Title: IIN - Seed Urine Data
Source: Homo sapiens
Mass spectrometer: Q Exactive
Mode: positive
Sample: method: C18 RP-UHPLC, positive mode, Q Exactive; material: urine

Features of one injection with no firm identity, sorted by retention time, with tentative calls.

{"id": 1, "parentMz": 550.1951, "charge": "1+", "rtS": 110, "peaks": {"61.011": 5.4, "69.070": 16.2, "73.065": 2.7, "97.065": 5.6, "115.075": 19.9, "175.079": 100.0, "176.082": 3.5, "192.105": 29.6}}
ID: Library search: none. Formula candidates: C23H36NO12S+ (score 0.54, explains 95%). Under C23H36NO12S+: assigned ions: 192.105 C8H18NO2S+, 175.079 C8H15O2S+, 115.075 C6H11O2+, 97.065 C6H9O+, 69.070 C5H9+, 61.011 C2H5S+.

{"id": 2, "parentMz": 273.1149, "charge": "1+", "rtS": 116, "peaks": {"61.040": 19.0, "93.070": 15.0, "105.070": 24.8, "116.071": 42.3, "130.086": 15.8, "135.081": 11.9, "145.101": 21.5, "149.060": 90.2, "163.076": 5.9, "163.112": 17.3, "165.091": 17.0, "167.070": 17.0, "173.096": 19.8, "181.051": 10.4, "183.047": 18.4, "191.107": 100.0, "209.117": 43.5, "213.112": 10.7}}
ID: Ion formula probably C13H21O4S+.
Fragment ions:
93.070: C7H9+
105.070: C8H9+
135.081: C9H11O+
145.101: C11H13+
149.060: C9H9O2+
163.076: C10H11O2+
163.112: C11H15O+
165.091: C10H13O2+
167.070: C9H11O3+
173.096: C12H13O+
183.047: C9H11O2S+
191.107: C12H15O2+
209.117: C12H17O3+
213.112: C11H17O4+

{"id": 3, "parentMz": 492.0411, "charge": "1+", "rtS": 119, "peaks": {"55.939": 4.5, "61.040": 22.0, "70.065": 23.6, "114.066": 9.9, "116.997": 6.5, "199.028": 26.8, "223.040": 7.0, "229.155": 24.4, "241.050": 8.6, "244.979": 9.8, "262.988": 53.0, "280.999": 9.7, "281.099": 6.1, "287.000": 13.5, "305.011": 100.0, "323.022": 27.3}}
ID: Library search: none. Formula: undetermined. Low-mass fragments fit 114.066 C4H8N3O+, 70.065 C4H8N+. Possible markers: 70.065 (proline immonium).

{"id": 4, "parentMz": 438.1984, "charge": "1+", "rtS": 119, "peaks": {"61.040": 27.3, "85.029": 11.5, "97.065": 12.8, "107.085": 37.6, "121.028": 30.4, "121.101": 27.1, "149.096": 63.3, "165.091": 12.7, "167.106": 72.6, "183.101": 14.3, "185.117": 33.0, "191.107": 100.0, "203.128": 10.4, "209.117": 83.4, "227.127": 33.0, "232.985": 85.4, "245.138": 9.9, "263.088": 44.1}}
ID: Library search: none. Formula: undetermined. Low-mass fragments fit 165.091 C10H13O2+, 149.096 C10H13O+, 121.101 C9H13+, 107.085 C8H11+, 97.065 C6H9O+, 85.029 C4H5O2+.

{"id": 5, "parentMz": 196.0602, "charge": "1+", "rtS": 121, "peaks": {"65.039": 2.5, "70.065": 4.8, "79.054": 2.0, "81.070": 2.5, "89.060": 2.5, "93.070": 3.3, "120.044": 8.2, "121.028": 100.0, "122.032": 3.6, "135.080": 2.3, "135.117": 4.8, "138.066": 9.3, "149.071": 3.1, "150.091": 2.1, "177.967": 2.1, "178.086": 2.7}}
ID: Composition C9H10NO4+; not identified further. A better scan would help confirm this.
Fragment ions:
120.044: C7H6NO+
121.028: C7H5O2+

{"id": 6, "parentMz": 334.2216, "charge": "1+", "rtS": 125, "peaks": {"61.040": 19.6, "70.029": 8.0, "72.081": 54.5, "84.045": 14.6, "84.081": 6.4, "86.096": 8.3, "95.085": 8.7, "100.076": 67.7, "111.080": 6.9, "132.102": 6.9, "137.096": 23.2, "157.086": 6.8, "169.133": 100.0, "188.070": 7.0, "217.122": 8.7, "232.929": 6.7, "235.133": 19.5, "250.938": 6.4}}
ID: Ion formula probably C16H32NO6+. Another ion of the same compound would help confirm this.
Fragment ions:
70.029: C3H4NO+
72.081: C4H10N+
84.045: C4H6NO+
84.081: C5H10N+
86.096: C5H12N+
95.085: C7H11+
100.076: C5H10NO+
111.080: C7H11O+
132.102: C6H14NO2+
137.096: C9H13O+
157.086: C8H13O3+
217.122: C14H17O2+
235.133: C14H19O3+

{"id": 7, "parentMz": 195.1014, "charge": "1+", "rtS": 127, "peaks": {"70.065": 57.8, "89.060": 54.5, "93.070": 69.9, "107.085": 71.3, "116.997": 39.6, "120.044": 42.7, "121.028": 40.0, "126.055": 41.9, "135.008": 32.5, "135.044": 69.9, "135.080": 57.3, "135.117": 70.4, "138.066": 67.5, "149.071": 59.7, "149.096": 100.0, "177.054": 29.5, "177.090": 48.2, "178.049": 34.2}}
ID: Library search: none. Formula: undetermined. Neutral losses: H2O to 177.090, CH2O2 to 149.096, C2H4O2 to 135.080. Low-mass fragments fit 149.096 C10H13O+, 138.066 C6H8N3O+, 135.117 C10H15+, 135.080 C9H11O+, 126.055 C6H8NO2+, 107.085 C8H11+, 93.070 C7H9+, 89.060 C4H9O2+, 70.065 C4H8N+. Possible markers: 89.060 (polyethylene glycol unit), 70.065 (proline immonium).

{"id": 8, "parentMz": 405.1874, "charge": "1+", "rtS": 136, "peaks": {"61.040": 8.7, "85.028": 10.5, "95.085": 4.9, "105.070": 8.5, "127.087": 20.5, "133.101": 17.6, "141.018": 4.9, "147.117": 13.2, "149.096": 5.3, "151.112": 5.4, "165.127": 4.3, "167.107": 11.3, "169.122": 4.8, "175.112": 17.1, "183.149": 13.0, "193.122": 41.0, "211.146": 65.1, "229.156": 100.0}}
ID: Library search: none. Formula: undetermined. Neutral losses: C6H8O6 to 229.156. Low-mass fragments fit 151.112 C10H15O+, 149.096 C10H13O+, 147.117 C11H15+, 133.101 C10H13+, 127.087 C6H11N2O+, 105.070 C8H9+, 85.028 C4H5O2+.

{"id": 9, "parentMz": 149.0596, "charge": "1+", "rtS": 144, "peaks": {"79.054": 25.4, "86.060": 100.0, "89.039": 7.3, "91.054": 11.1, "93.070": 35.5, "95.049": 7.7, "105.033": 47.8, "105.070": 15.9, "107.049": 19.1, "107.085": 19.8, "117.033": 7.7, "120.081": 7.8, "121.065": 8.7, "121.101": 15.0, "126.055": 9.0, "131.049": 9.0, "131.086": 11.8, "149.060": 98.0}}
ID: Composition C9H9O2+; not identified further.
Fragment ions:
79.054: C6H7+
89.039: C7H5+
91.054: C7H7+
93.070: C7H9+
95.049: C6H7O+
105.033: C7H5O+
105.070: C8H9+
107.049: C7H7O+
117.033: C8H5O+
121.065: C8H9O+
131.049: C9H7O+
149.060: C9H9O2+ (precursor)

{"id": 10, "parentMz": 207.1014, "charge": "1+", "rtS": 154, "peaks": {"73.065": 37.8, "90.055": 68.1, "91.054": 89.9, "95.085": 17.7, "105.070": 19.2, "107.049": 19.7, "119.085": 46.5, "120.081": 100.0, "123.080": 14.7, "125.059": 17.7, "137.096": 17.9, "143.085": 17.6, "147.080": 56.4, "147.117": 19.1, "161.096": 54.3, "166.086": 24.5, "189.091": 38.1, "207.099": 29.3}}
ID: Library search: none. Formula: undetermined. Neutral losses: H2O to 189.091, CH2O2 to 161.096, C2H4O2 to 147.080, CH2O2 + H2O to 143.085. Low-mass fragments fit 147.117 C11H15+, 143.085 C11H11+, 137.096 C9H13O+, 125.059 C7H9O2+, 123.080 C8H11O+, 119.085 C9H11+, 107.049 C7H7O+, 105.070 C8H9+, 95.085 C7H11+, 91.054 C7H7+, 73.065 C4H9O+. Possible markers: 91.054 (benzyl or tropylium).

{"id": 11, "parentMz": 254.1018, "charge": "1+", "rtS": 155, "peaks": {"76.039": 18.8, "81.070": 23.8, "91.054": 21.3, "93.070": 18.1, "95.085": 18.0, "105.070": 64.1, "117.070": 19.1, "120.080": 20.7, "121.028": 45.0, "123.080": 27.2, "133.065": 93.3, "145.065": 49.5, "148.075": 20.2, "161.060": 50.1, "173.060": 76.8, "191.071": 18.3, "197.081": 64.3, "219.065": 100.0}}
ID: Composition C12H16NO5+; not identified further. A better scan would help confirm this.
Fragment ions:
76.039: C2H6NO2+
81.070: C6H9+
91.054: C7H7+
93.070: C7H9+
95.085: C7H11+
105.070: C8H9+
117.070: C9H9+
120.080: C8H10N+
121.028: C7H5O2+
123.080: C8H11O+
133.065: C9H9O+
145.065: C10H9O+
148.075: C9H10NO+
161.060: C10H9O2+
173.060: C11H9O2+
191.071: C11H11O3+
197.081: C10H13O4+
219.065: C12H11O4+

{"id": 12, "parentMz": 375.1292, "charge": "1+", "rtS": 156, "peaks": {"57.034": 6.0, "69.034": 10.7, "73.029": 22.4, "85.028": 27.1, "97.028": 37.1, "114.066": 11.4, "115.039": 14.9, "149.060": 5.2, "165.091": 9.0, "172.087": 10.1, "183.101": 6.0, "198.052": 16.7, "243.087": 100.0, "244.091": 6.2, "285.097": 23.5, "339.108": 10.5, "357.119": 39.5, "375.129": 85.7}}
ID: Likely formula C17H18N4O6 ([M+H]+, ion C17H19N4O6+). Class: Pteridines and derivatives.
Fragment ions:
57.034: C3H5O+
69.034: C4H5O+
73.029: C3H5O2+
85.028: C4H5O2+
97.028: C5H5O2+
114.066: C4H8N3O+
115.039: C5H7O3+
149.060: C9H9O2+
165.091: C10H13O2+
172.087: C10H10N3+
183.101: C10H15O3+
198.052: C9H10O5+•
243.087: C12H11N4O2+
285.097: C14H13N4O3+
339.108: C17H15N4O4+
357.119: C17H17N4O5+
375.129: C17H19N4O6+ (precursor)
Possible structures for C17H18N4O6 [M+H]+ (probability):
Vitamin B2 aldehyde, Cc1cc2nc3c(=O)[nH]c(=O)nc-3n(CC(O)C(O)C(O)C=O)c2cc1C (0.30)
Cc1cc2nc3c(=O)[nH]c(=O)nc-3n(CC3OC(O)C(O)C3O)c2cc1C (0.14)
something else (0.56)

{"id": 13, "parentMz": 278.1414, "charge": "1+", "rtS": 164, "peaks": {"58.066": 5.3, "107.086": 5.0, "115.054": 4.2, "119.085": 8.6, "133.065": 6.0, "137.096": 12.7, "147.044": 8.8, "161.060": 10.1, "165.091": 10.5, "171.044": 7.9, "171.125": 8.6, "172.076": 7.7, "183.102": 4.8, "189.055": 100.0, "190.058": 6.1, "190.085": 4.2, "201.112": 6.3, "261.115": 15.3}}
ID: Composition C12H24NO4S+; not identified further. A better scan would help confirm this. Much of the strong signal is not assigned to this ion.

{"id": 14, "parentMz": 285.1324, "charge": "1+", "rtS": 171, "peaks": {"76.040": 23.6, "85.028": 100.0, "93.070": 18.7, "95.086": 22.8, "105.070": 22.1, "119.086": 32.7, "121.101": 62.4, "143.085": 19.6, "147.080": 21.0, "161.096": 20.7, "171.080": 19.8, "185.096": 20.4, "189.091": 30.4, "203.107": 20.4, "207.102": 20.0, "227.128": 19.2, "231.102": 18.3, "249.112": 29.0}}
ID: Likely formula C14H20O6 ([M+H]+, ion C14H21O6+).
Fragment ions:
85.028: C4H5O2+
93.070: C7H9+
95.086: C7H11+
105.070: C8H9+
119.086: C9H11+
121.101: C9H13+
143.085: C11H11+
147.080: C10H11O+
161.096: C11H13O+
171.080: C12H11O+
185.096: C13H13O+
189.091: C12H13O2+
203.107: C13H15O2+
207.102: C12H15O3+
227.128: C12H19O4+
231.102: C14H15O3+
249.112: C14H17O4+

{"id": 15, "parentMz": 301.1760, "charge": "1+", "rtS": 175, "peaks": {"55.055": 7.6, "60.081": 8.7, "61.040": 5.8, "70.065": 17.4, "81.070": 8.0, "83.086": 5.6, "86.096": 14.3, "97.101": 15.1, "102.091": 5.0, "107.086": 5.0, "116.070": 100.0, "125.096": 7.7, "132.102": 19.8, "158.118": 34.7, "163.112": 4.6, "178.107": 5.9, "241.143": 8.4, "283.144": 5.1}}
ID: Ion formula probably C14H25N2O5+. Class: Carboxylic acids and derivatives.
Fragment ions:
55.055: C4H7+
60.081: C3H10N+
70.065: C4H8N+
81.070: C6H9+
83.086: C6H11+
86.096: C5H12N+
97.101: C7H13+
102.091: C5H12NO+
107.086: C8H11+
116.070: C5H10NO2+
125.096: C8H13O+
132.102: C6H14NO2+
158.118: C8H16NO2+
163.112: C11H15O+
178.107: C7H16NO4+
241.143: C13H21O4+
